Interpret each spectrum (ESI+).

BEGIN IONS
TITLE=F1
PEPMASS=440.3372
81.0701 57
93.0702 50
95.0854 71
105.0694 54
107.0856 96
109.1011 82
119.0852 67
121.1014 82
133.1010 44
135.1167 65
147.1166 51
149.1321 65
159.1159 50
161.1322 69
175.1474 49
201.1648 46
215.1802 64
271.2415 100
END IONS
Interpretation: Tentative formulas, best first: C25H46NO5+, score 0.81. Assuming C25H46NO5+: peaks explained: 215.1802 C16H23+, 201.1648 C15H21+, 175.1474 C13H19+, 161.1322 C12H17+, 159.1159 C12H15+, 149.1321 C11H17+, 147.1166 C11H15+, 135.1167 C10H15+, 133.1010 C10H13+, 121.1014 C9H13+, 119.0852 C9H11+, 109.1011 C8H13+, 107.0856 C8H11+, 105.0694 C8H9+, 95.0854 C7H11+, 93.0702 C7H9+, 81.0701 C6H9+. It comes off at 9.9 min.

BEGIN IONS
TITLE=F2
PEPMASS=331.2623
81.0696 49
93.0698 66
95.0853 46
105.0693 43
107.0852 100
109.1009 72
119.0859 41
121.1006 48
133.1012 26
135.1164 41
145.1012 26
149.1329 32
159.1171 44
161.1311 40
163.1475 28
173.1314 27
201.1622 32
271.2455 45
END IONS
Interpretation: C22H35O2+; most likely C22H34O2 as [M+H]+. No structure assigned. Estimated probability 0.82. It comes off at 9.9 min.
Annotated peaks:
163.1475 C12H19+
159.1171 C12H15+
149.1329 C11H17+
145.1012 C11H13+
135.1164 C10H15+
133.1012 C10H13+
121.1006 C9H13+
119.0859 C9H11+
109.1009 C8H13+
107.0852 C8H11+
105.0693 C8H9+
95.0853 C7H11+
93.0698 C7H9+
81.0696 C6H9+

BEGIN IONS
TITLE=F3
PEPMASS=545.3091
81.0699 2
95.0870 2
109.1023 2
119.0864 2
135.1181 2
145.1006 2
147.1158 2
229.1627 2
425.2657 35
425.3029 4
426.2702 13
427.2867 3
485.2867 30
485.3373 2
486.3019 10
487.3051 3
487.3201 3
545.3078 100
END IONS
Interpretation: C29H46NaO8+; most likely C29H46O8 as [M+Na]+. No structure assigned. Estimated probability 0.83. It comes off at 10.0 min.
Annotated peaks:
545.3078 C29H46NaO8+ precursor
485.2867 C27H42NaO6+
427.2867 C27H39O4+
425.2657 C25H38NaO4+
145.1006 C11H13+
119.0864 C9H11+
81.0699 C6H9+
Ranked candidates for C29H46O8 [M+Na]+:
COC(=O)CCC(C)C1CCC2C3C(OC(C)=O)CC4CC(O)C(OC(C)=O)CC4(C)C3CC(O)C12C (0.09)
COC(=O)CCC(C)C1CCC2C3C(OC(C)=O)CC4CC(O)CC(O)C4(C)C3CC(OC(C)=O)C12C (0.08)
COC(=O)CCC(C)C1CCC2C3C(O)C(O)C4CC(OC(C)=O)CCC4(C)C3CC(OC(C)=O)C12C (0.06)
something else (0.77)

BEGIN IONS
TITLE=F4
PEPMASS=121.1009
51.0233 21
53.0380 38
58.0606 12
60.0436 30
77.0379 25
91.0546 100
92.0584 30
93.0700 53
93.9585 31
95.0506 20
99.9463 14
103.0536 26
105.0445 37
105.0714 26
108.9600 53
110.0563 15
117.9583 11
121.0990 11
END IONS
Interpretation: Ion formula C9H13+; adduct and structure open. A better scan would help confirm this. Much of the strong signal is not assigned to this ion. It comes off at 10.0 min.

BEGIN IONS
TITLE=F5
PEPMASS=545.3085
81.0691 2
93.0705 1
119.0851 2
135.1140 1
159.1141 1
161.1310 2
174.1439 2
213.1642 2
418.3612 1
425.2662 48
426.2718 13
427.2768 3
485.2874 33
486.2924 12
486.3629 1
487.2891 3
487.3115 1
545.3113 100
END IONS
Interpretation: Best ion formula, uncertain: C29H46NaO8+. Estimated probability 0.53. It comes off at 10.0 min.
Annotated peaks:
545.3113 C29H46NaO8+ precursor
485.2874 C27H42NaO6+
425.2662 C25H38NaO4+
213.1642 C16H21+
119.0851 C9H11+
81.0691 C6H9+
Ranked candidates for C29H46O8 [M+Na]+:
COC(=O)CCC(C)C1CCC2C3C(O)C(O)C4CC(OC(C)=O)CCC4(C)C3CC(OC(C)=O)C12C (0.14)
COCOC1CCC2(C)C(C1)CC(OC(C)=O)C1C2CC(OC(C)=O)C2(C)C1CCC2C1(C)OCCO1 (0.06)
COC(=O)CCC(C)C1CCC2C3C(OC(C)=O)CC4CC(O)CC(O)C4(C)C3CC(OC(C)=O)C12C (0.05)
COC(=O)CCC(C)C1(O)CCC2C3C(OC(C)=O)CC4(O)CC(OC(C)=O)CCC4(C)C3CCC21C (0.04)
something else (0.71)

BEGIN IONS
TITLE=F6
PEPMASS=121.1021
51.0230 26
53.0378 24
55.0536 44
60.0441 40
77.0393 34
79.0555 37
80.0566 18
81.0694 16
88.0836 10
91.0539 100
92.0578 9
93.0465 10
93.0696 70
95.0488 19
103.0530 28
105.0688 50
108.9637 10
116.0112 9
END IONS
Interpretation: Precursor loses C3H6 to 79.0555. By mass alone: 93.0696 C7H9+, 91.0539 C7H7+, 81.0694 C6H9+, 77.0393 C6H5+, 55.0536 C4H7+, 53.0378 C4H5+, 51.0230 C4H3+. Possible markers: 91.0539 (benzyl or tropylium). It comes off at 10.0 min.

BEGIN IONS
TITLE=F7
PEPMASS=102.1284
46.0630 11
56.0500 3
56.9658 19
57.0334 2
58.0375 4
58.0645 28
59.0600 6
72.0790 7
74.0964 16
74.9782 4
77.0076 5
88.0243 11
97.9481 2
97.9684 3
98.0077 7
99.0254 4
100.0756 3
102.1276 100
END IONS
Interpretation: Precursor loses C2H4 to 74.0964. By mass alone: 74.0964 C4H12N+, 58.0645 C3H8N+. It comes off at 10.0 min.

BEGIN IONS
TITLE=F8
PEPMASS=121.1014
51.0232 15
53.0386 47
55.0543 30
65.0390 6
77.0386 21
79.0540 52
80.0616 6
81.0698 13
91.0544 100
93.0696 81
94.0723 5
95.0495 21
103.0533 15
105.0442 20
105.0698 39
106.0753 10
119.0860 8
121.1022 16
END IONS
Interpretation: Best ion formula, uncertain: C9H13+. Estimated probability 0.71. It comes off at 10.0 min.
Annotated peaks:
121.1022 C9H13+ precursor
105.0698 C8H9+
93.0696 C7H9+
91.0544 C7H7+
81.0698 C6H9+
79.0540 C6H7+
77.0386 C6H5+
65.0390 C5H5+
55.0543 C4H7+
53.0386 C4H5+
51.0232 C4H3+

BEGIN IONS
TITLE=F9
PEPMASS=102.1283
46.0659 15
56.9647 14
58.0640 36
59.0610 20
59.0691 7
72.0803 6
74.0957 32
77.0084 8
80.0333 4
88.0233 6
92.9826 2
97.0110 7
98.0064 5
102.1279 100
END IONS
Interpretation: Precursor loses C4H8 to 46.0659. By mass alone: 74.0957 C4H12N+, 72.0803 C4H10N+, 46.0659 C2H8N+. It comes off at 10.1 min.

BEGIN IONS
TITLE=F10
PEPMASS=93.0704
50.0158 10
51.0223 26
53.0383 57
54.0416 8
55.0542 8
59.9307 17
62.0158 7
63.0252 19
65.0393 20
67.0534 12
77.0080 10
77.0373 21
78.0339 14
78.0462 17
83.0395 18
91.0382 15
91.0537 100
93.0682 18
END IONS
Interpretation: Ion formula C7H9+; adduct and structure open. It comes off at 10.1 min.

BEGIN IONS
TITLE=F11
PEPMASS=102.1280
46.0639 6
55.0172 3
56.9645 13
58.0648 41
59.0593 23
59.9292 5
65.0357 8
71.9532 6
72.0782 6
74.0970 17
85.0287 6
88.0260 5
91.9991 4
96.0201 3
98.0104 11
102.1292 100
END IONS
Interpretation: [M+H]+ of C6H15N; best candidate, uncertain: Triethylamine, CCN(CC)CC. It comes off at 10.1 min.

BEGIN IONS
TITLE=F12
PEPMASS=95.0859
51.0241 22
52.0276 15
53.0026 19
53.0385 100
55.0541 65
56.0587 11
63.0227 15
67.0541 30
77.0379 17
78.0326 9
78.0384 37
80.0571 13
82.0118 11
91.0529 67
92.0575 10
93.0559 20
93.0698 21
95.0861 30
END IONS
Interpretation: Ion formula C7H11+; adduct and structure open. It comes off at 10.1 min.

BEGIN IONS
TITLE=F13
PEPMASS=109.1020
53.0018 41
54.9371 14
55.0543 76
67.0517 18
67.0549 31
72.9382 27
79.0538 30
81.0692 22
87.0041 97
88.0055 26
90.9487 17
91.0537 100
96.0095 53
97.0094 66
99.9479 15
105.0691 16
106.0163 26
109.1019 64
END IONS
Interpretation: Possibly a dimer of the ion at 55.0543. Precursor loses C3H6 to 67.0549. By mass alone: 81.0692 C6H9+, 79.0538 C6H7+, 67.0549 C5H7+, 55.0543 C4H7+. It comes off at 10.2 min.

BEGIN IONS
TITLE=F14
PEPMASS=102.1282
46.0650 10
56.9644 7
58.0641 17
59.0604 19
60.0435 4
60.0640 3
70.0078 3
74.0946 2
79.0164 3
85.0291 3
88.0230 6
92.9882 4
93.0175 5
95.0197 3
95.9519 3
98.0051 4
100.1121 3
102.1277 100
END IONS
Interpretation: Ion formula C6H16N+; adduct and structure open. A better scan would help confirm this. It comes off at 10.2 min.

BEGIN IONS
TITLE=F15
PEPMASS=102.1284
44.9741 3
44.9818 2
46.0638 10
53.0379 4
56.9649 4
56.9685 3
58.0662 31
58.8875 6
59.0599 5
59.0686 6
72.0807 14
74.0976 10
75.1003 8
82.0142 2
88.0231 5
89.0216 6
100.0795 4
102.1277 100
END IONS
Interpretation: Precursor loses C2H4 to 74.0976. By mass alone: 72.0807 C4H10N+. It comes off at 10.2 min.

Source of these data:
Organism: Dictyotales
Acquired on: UHPLC-ESI-MS qTof
Preparation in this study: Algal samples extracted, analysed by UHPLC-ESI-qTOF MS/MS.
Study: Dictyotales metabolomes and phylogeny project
